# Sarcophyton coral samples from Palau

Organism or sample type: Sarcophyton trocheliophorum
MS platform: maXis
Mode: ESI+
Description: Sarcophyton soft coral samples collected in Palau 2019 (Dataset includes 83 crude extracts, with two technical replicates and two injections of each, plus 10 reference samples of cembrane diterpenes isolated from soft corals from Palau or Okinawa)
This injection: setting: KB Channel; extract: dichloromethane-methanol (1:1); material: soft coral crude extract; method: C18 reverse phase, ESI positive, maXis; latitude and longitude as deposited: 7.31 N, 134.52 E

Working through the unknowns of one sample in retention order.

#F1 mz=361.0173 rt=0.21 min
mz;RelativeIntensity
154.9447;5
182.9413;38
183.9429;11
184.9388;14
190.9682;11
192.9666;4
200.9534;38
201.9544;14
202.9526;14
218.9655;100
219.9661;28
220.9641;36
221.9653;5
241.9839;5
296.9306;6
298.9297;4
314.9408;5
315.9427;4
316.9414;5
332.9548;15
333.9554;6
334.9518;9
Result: Reads as inorganic or metal-containing ion.

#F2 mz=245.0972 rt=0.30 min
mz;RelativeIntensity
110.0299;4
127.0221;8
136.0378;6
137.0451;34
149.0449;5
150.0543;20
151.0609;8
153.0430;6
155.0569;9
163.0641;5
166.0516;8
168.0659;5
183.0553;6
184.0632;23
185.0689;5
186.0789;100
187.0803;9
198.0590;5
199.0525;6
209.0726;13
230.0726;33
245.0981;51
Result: By mass alone: 168.0659 C8H10NO3+.

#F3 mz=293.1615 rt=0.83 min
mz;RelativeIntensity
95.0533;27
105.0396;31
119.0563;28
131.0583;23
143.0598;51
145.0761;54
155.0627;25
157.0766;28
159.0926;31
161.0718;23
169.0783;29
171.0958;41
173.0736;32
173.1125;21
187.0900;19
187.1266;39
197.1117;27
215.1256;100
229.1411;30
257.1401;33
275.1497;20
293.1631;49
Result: Neutral losses: H2O to 275.1497, 2 H2O to 257.1401. By mass alone: 157.0766 C10H9N2+, 145.0761 C9H9N2+, 143.0598 C9H7N2+.

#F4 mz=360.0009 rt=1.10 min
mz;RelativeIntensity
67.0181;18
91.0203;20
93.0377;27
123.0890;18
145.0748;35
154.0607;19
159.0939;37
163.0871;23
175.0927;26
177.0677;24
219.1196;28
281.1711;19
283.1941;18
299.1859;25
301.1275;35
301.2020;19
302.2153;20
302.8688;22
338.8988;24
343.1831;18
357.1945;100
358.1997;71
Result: By mass alone: 154.0607 C6H8N3O2+, 67.0181 C4H3O+.

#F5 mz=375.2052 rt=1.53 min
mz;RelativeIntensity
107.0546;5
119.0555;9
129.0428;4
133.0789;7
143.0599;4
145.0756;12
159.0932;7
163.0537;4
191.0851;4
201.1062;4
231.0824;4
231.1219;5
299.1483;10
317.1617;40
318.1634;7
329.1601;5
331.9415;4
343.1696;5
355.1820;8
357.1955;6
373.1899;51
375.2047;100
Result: Formula candidates: C17H32N2O5P+ (52% of fragment height). By mass alone: 145.0756 C9H9N2+, 143.0599 C9H7N2+.

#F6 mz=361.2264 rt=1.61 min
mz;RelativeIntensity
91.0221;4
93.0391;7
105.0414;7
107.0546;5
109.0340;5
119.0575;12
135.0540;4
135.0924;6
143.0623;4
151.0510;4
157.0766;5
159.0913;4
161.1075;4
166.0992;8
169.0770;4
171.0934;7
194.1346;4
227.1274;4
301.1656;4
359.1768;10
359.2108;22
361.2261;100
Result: By mass alone: 161.1075 C10H13N2+, 157.0766 C10H9N2+.

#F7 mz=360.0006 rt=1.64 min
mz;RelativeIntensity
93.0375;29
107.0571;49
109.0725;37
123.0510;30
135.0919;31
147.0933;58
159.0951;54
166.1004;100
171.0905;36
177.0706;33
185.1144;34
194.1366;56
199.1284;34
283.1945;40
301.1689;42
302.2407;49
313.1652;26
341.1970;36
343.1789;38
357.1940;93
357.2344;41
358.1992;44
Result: By mass alone: 135.0919 C8H11N2+.

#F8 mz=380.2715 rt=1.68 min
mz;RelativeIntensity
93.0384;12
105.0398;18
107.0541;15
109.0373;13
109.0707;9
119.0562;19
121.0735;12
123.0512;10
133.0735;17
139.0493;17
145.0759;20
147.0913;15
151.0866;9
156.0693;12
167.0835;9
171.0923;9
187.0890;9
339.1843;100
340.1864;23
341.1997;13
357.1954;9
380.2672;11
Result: By mass alone: 151.0866 C8H11N2O+, 145.0759 C9H9N2+.

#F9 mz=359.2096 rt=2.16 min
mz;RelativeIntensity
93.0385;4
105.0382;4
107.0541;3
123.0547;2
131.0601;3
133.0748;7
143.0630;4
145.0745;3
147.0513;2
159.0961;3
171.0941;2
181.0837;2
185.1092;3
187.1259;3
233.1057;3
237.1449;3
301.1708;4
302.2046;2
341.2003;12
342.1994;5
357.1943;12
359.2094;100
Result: By mass alone: 131.0601 C8H7N2+.

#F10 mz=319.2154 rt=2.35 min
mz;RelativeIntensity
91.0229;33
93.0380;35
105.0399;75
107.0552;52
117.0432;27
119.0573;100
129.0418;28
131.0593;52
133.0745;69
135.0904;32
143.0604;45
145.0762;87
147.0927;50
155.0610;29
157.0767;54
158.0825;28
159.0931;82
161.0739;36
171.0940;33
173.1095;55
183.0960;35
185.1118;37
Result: By mass alone: 145.0762 C9H9N2+, 143.0604 C9H7N2+.

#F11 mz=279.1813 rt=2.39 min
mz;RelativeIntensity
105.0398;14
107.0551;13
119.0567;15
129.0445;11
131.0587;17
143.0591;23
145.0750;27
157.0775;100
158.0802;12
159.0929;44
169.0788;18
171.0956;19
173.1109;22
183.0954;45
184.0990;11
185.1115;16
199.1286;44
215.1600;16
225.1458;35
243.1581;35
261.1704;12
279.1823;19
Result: Neutral losses: H2O to 261.1704. By mass alone: 129.0445 C8H5N2+.

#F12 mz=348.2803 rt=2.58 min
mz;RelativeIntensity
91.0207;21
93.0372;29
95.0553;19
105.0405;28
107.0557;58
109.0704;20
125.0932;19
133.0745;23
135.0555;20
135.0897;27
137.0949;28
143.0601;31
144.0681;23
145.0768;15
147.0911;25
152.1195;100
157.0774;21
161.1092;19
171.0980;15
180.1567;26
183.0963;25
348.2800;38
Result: By mass alone: 143.0601 C9H7N2+.

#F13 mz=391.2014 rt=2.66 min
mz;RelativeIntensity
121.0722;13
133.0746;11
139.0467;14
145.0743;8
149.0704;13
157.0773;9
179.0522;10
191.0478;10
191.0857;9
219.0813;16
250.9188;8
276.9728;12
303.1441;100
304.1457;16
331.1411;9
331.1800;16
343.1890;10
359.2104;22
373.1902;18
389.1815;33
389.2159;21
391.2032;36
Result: Neutral losses: H2O to 373.1902, C2H4O2 to 331.1800.

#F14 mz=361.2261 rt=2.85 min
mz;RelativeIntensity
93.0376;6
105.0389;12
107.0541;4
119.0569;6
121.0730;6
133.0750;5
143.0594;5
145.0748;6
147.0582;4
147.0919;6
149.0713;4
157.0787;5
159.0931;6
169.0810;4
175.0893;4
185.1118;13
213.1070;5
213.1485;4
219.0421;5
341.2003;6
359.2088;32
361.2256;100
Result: Unknown.

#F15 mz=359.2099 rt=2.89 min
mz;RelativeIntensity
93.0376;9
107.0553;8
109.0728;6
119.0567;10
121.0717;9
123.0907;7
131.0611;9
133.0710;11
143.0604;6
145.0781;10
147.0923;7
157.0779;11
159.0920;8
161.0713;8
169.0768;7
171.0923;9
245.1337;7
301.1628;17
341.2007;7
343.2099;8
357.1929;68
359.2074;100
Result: Formula candidates: C17H32N2O4P+ (35% of fragment height). By mass alone: 143.0604 C9H7N2+.

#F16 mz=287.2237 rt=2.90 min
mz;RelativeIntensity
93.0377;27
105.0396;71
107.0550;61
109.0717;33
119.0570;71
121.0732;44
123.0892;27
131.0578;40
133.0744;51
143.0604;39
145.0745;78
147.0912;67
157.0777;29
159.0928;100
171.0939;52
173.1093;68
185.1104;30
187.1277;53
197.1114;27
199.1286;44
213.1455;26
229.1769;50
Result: By mass alone: 143.0604 C9H7N2+.

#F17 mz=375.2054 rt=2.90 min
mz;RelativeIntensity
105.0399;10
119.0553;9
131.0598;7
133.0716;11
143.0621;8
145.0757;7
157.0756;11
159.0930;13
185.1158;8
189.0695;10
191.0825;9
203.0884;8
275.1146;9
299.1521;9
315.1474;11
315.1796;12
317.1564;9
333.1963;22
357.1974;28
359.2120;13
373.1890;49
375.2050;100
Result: By mass alone: 157.0756 C10H9N2+, 145.0757 C9H9N2+, 131.0598 C8H7N2+.

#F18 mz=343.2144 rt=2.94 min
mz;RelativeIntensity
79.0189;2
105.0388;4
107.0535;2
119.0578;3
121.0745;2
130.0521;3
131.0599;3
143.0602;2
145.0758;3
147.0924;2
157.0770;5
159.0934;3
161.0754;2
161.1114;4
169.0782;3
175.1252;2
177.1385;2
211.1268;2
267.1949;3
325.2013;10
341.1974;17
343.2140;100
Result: By mass alone: 145.0758 C9H9N2+, 143.0602 C9H7N2+, 131.0599 C8H7N2+.

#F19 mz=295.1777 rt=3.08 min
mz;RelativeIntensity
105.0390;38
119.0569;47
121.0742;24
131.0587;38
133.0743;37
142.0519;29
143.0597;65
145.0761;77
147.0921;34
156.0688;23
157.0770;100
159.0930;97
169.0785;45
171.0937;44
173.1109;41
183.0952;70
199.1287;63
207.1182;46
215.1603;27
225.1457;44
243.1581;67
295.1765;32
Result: By mass alone: 145.0761 C9H9N2+.

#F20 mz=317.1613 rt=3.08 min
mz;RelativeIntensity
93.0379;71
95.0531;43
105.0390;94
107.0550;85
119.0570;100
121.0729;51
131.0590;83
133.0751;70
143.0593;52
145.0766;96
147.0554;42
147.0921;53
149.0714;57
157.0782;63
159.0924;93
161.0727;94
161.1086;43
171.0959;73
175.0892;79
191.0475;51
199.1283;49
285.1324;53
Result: By mass alone: 145.0766 C9H9N2+.

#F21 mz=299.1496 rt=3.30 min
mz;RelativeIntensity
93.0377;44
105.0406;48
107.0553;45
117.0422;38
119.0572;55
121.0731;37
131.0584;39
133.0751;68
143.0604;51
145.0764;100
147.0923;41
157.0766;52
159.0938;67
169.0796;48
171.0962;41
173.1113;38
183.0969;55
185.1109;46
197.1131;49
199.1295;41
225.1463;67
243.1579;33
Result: By mass alone: 145.0764 C9H9N2+, 143.0604 C9H7N2+.

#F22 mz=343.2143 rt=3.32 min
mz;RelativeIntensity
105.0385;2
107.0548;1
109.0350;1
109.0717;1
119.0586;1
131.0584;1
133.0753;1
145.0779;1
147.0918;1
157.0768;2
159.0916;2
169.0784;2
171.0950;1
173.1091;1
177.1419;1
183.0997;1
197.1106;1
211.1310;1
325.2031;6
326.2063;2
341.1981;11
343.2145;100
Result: Formula candidates: C19H27N4O2+ (43% of fragment height). Neutral losses: H2O to 325.2031.
